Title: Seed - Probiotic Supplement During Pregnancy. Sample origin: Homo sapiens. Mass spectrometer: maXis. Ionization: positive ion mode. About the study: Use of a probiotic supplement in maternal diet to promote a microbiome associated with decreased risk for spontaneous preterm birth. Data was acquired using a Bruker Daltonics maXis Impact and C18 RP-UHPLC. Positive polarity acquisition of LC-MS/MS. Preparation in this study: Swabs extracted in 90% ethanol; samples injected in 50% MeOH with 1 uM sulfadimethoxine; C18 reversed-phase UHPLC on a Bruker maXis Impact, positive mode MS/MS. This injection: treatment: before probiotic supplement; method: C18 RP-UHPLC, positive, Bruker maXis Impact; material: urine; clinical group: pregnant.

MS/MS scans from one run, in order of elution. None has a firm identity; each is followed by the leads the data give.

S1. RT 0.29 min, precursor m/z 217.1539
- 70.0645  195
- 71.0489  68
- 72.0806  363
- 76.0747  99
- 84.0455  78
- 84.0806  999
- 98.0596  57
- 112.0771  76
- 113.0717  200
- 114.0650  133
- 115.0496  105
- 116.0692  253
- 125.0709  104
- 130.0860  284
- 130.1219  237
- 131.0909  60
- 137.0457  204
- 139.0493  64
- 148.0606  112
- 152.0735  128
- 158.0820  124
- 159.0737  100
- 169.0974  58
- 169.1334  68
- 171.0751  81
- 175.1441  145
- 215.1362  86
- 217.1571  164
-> C10H21N2O3+; most likely C10H20N2O3 as [M+H]+. No structure assigned. Likely class: Carboxylic acids and derivatives. This scan alone may not settle the call. Confidence 0.80.
Ranked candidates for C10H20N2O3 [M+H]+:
N2-acetyl,N6,N6-dimethyllysine, CC(=O)NC(CCCCN(C)C)C(=O)O (0.19)
not listed (0.81)
Peak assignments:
70.0645 C4H8N+
71.0489 C4H7O+
72.0806 C4H10N+
76.0747 C3H10NO+
84.0806 C5H10N+
98.0596 C5H8NO+
115.0496 C4H7N2O2+
130.0860 C6H12NO2+
130.1219 C7H16NO+
169.0974 C8H13N2O2+
169.1334 C9H17N2O+
175.1441 C8H19N2O2+

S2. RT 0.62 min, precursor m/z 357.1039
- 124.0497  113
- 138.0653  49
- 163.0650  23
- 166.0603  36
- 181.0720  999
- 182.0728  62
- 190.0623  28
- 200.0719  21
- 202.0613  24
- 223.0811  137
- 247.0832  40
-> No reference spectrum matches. Candidate ion formulas, none certain: C13H17N4O8+ (85% of fragment height). Top candidate: [M+H]+ of C13H16N4O8. If C13H17N4O8+: main product ions: 247.0832 C11H11N4O3+, 181.0720 C7H9N4O2+, 138.0653 C6H8N3O+, 124.0497 C5H6N3O+. Losses from the precursor: C6H8O6 to 181.0720.

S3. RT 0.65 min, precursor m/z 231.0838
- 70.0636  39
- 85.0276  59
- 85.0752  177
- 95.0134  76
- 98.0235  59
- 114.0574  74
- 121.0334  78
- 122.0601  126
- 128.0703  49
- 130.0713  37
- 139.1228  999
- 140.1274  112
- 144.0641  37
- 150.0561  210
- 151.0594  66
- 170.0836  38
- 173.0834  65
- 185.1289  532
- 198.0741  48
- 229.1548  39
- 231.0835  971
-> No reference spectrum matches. Formula: undetermined. Low-mass fragments fit 122.0601 C7H8NO+, 98.0235 C4H4NO2+, 85.0752 C4H9N2+, 85.0276 C4H5O2+.

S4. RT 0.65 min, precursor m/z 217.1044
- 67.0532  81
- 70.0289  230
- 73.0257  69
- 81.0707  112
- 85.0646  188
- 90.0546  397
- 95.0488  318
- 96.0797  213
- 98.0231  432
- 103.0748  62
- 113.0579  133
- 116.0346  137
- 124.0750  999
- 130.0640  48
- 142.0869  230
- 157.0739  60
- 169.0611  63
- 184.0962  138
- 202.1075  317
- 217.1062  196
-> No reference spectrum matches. Formula: undetermined. Low-mass fragments fit 70.0289 C3H4NO+.

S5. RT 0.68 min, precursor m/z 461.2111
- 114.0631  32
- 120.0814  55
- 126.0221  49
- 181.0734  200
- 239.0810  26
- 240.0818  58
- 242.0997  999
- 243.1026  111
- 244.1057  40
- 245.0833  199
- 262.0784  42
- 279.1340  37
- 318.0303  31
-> [2M+Na]+ of C9H17NO5, probably pantothenic acid, CC(C)(CO)C(O)C(=O)NCCC(=O)O. Likely class: Organooxygen compounds. Another ion of the same compound would help confirm this. Confidence 0.88.
Peak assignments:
120.0814 C8H10N+
242.0997 C9H17NNaO5+
245.0833 C17H11NO+•

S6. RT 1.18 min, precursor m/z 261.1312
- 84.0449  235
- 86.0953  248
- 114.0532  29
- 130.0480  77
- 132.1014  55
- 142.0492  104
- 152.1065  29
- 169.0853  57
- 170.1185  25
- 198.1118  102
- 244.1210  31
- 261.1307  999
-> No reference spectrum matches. Formula: undetermined. Low-mass fragments fit 84.0449 C4H6NO+. Possible markers: 84.0449 (glutamate or glutamine fragment).

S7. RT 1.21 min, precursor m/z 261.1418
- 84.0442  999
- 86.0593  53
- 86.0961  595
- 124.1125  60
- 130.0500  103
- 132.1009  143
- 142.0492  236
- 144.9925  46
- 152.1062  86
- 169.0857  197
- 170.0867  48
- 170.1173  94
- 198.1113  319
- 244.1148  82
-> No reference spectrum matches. Formula: undetermined. Low-mass fragments fit 124.1125 C8H14N+, 86.0961 C5H12N+, 86.0593 C4H8NO+. Possible markers: 86.0961 (leucine or isoleucine immonium).

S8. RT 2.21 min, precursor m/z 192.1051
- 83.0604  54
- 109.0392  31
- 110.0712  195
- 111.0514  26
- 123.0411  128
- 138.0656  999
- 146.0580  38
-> The ion is C8H18NO2S+. This scan alone may not settle the call. Some main peaks are unassigned, so the spectrum may be mixed.

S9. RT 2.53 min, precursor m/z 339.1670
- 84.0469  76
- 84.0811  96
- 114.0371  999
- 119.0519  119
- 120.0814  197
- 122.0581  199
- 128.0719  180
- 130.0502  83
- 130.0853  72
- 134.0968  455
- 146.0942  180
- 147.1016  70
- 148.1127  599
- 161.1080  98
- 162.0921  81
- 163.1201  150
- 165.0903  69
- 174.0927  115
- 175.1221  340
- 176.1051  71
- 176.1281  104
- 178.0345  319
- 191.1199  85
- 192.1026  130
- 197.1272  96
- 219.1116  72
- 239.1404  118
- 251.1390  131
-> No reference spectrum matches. Formula: undetermined. Low-mass fragments fit 147.1016 C7H15O3+, 134.0968 C9H12N+, 130.0502 C5H8NO3+, 84.0811 C5H10N+.

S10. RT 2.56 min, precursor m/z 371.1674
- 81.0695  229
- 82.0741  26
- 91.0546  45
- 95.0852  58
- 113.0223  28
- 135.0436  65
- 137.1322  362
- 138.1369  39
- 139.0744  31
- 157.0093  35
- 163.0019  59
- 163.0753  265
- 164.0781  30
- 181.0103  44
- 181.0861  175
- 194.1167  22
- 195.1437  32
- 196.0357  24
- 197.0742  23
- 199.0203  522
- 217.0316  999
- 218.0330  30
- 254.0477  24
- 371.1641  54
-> Tentative composition C16H28NaO8+. Confidence 0.82.
Peak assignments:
81.0695 C6H9+
91.0546 C7H7+
95.0852 C7H11+
135.0436 C8H7O2+
137.1322 C10H17+
163.0753 C10H11O2+
181.0103 C6H6NaO5+
181.0861 C10H13O3+
199.0203 C6H8NaO6+
217.0316 C6H10NaO7+
371.1641 precursor

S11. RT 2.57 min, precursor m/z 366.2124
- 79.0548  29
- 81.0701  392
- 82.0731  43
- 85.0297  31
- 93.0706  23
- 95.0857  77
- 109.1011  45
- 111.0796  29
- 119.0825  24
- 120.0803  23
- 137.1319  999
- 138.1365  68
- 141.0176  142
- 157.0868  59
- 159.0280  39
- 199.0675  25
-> C16H32NO8+; most likely C16H28O8 as [M+NH4]+. No structure assigned. Confidence 0.84.
Peak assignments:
81.0701 C6H9+
95.0857 C7H11+
109.1011 C8H13+
137.1319 C10H17+
141.0176 C6H5O4+

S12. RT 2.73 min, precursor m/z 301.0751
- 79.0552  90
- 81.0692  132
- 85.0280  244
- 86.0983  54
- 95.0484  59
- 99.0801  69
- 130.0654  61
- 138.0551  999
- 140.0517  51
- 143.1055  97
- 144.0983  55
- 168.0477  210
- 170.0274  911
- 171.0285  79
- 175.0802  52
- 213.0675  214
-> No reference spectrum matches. Candidate ion formulas, none certain: C14H13N4O2S+ (72% of fragment height). Top candidate: [M+H]+ of C14H12N4O2S. If C14H13N4O2S+: fragment formulas: 170.0274 C7H8NO2S+, 168.0477 C8H10NOS+, 138.0551 C7H8NO2+, 130.0654 C9H8N+, 95.0484 C6H7O+, 85.0280 C4H5O2+, 81.0692 C6H9+.

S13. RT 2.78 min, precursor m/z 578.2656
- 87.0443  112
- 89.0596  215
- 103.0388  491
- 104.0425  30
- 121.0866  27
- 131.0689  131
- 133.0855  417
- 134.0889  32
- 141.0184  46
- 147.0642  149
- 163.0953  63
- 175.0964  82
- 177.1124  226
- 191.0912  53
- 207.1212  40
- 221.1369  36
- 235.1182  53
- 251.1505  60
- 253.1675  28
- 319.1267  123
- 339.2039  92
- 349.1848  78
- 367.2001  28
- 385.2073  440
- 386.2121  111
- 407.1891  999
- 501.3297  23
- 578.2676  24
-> C22H44NO16+; most likely C22H40O16 as [M+NH4]+. No structure assigned. Confidence 0.94.
Peak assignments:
87.0443 C4H7O2+
89.0596 C4H9O2+
103.0388 C4H7O3+
133.0855 C6H13O3+
141.0184 C6H5O4+
147.0642 C6H11O4+
163.0953 C7H15O4+
175.0964 C8H15O4+
177.1124 C8H17O4+
191.0912 C8H15O5+
235.1182 C10H19O6+
349.1848 C16H29O8+
385.2073 C16H33O10+
578.2676 precursor

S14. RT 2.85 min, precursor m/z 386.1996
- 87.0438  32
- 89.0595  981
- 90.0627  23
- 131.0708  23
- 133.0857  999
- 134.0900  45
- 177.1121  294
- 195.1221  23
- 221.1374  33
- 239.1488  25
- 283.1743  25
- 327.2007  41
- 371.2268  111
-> Tentative composition C19H32NO5S+. Confidence 0.67.

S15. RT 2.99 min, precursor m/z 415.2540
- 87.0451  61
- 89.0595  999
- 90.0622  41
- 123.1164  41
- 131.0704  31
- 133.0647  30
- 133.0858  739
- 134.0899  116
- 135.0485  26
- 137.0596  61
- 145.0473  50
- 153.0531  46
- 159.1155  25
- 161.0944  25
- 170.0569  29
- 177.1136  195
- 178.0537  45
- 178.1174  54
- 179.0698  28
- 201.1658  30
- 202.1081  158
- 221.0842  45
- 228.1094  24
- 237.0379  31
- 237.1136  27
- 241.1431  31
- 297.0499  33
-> [M+H]+ of C18H38O10, probably Nonaethylene glycol, OCCOCCOCCOCCOCCOCCOCCOCCOCCO. Likely class: Organooxygen compounds. This scan alone may not settle the call. Confidence 0.71.
Ranked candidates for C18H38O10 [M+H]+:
Nonaethylene glycol, OCCOCCOCCOCCOCCOCCOCCOCCOCCO (0.71)
not listed (0.29)
Peak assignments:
89.0595 C4H9O2+ (*CCOCCO)
123.1164 C9H15+
133.0858 C6H13O3+ (*CCOCCOCCO)
137.0596 C8H9O2+

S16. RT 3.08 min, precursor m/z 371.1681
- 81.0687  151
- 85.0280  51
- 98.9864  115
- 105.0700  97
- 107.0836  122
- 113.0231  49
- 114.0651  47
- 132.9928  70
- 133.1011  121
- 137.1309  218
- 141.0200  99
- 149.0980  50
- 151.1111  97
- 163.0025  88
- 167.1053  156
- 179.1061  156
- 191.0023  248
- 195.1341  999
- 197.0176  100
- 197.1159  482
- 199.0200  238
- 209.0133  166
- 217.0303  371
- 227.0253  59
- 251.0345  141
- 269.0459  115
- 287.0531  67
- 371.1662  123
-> Tentative composition C16H28NaO8+. Confidence 0.76.
Peak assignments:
85.0280 C4H5O2+
105.0700 C8H9+
113.0231 C5H5O3+
133.1011 C10H13+
151.1111 C10H15O+
167.1053 C10H15O2+
179.1061 C11H15O2+
195.1341 C10H20NaO2+
197.1159 C11H17O3+
199.0200 C6H8NaO6+
217.0303 C6H10NaO7+
371.1662 precursor

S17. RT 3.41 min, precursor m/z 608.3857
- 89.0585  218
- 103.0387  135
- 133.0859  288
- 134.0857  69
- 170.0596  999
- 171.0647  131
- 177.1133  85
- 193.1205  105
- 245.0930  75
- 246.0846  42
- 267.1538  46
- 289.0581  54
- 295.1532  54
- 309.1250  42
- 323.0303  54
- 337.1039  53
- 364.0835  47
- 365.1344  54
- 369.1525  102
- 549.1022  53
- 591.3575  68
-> The ion is C26H58NO14+. Likely class: Organooxygen compounds. This scan alone may not settle the call. Confidence 0.98.
Peak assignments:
103.0387 C4H7O3+
133.0859 C6H13O3+
170.0596 C11H8NO+
295.1532 C16H23O5+
591.3575 C26H55O14+

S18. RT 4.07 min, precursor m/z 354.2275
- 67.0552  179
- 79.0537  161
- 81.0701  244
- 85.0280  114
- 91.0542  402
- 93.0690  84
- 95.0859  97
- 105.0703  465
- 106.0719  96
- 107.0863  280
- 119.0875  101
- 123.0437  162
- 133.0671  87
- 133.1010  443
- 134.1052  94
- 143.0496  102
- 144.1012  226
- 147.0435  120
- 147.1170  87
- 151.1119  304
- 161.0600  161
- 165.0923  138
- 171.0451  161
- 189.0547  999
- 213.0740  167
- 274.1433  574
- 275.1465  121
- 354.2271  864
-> C19H32NO5+; most likely C19H31NO5 as [M+H]+. No structure assigned. Confidence 0.77.
Ranked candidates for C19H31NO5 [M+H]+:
CCC=CCC1C(=O)CCC1CC(=O)OC(CC(=O)[O-])C[N+](C)(C)C (in silico) (0.19)
not listed (0.81)
Peak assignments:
79.0537 C6H7+
81.0701 C6H9+
85.0280 C4H5O2+
91.0542 C7H7+
93.0690 C7H9+
95.0859 C7H11+
105.0703 C8H9+
123.0437 C7H7O2+
133.1010 C10H13+
143.0496 C10H7O+
144.1012 C7H14NO2+
147.0435 C9H7O2+
147.1170 C11H15+
151.1119 C10H15O+
161.0600 C10H9O2+
189.0547 C11H9O3+
274.1433 C16H20NO3+
354.2271 precursor

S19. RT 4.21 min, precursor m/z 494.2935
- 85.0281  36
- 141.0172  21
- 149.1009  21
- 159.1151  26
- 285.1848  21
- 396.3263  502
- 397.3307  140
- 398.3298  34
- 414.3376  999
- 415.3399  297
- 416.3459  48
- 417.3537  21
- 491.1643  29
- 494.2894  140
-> C27H44NO5S+; most likely C27H43NO5S as [M+H]+. No structure assigned. Confidence 0.79.
Peak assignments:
396.3263 C27H42NO+
414.3376 C27H44NO2+
494.2894 precursor
